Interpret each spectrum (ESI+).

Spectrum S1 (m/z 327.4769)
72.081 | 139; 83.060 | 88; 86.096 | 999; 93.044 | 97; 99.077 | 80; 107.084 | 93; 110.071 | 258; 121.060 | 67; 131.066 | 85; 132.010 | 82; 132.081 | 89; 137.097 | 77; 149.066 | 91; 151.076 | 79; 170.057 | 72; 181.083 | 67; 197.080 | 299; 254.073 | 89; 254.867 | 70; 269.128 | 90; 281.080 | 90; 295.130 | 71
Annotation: By mass alone: 110.071 C5H8N3+, 93.044 C5H5N2+, 86.096 C5H12N+, 83.060 C4H7N2+. Often a marker: 110.071 (histidine immonium), 86.096 (leucine or isoleucine immonium); isomers are possible.

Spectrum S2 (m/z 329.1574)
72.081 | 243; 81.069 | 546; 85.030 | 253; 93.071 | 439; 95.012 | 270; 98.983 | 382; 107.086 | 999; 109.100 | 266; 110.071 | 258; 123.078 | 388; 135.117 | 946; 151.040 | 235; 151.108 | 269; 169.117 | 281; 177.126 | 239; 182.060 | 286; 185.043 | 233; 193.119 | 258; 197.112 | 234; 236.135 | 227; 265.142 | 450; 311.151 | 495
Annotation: By mass alone: 135.117 C10H15+, 110.071 C5H8N3+, 107.086 C8H11+, 95.012 C5H3O2+, 72.081 C4H10N+. Often a marker: 110.071 (histidine immonium); isomers are possible.

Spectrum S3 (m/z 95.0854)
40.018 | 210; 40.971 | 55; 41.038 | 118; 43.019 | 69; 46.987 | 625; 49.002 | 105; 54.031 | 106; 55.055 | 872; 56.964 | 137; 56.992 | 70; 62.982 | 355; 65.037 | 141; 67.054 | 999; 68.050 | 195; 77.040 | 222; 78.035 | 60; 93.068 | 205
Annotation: Best ion formula, uncertain: C7H11+. This spectrum alone may not be enough to confirm it.

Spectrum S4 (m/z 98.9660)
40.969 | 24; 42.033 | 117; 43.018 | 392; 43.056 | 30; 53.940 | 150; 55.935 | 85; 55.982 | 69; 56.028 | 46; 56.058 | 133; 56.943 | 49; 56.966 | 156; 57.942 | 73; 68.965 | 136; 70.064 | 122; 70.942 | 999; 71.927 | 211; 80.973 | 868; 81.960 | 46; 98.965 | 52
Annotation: Reads as inorganic or metal-containing ion.

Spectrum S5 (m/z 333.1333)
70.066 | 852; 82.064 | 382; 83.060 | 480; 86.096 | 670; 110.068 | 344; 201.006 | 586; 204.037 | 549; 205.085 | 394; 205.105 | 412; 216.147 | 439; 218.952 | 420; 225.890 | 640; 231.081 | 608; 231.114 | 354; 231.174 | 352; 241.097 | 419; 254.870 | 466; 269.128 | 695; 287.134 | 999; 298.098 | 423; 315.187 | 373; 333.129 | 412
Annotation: By mass alone: 86.096 C5H12N+, 83.060 C4H7N2+. Often a marker: 86.096 (leucine or isoleucine immonium); isomers are possible.

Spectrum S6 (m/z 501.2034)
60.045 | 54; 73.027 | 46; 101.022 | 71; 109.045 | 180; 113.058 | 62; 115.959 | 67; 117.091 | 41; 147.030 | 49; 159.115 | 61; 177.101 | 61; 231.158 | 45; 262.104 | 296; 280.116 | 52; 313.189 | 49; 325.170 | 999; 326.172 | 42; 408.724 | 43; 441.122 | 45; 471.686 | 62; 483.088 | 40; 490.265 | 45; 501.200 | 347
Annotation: Best ion formula, uncertain: C26H30FN2O7+.
Ranked candidates for C26H29FN2O7 [M+H]+: CN(C)CCC=C(c1ccc(F)cc1)c1ccc(C#N)cc1COC1OC(C(=O)O)C(O)C(O)C1O (in silico), p=0.13; not listed, p=0.87
Fragment ions: 501.200: C26H30FN2O7+ precursor; 325.170: C23H21N2+; 231.158: C12H23O4+; 147.030: C5H7O5+; 117.091: C6H13O2+; 109.045: C7H6F+; 101.022: C4H5O3+; 73.027: C3H5O2+; 60.045: C2H6NO+

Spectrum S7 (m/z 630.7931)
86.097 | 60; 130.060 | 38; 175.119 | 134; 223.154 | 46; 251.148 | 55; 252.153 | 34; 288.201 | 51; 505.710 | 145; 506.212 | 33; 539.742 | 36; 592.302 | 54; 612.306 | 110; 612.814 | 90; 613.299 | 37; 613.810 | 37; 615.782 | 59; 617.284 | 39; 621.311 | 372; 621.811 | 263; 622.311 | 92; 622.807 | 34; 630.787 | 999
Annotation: By mass alone: 86.097 C5H12N+. Often a marker: 86.097 (leucine or isoleucine immonium); isomers are possible.

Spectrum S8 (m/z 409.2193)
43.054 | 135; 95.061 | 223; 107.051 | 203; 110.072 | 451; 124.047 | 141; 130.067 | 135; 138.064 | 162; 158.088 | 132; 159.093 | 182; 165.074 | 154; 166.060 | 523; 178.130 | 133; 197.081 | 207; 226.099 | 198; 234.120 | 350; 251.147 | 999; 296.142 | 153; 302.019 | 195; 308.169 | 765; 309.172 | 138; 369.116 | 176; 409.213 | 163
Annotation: By mass alone: 95.061 C5H7N2+, 43.054 C3H7+.

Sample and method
Species: Homo sapiens
Acquired on: 6545 Q-TOF LC/MS
Data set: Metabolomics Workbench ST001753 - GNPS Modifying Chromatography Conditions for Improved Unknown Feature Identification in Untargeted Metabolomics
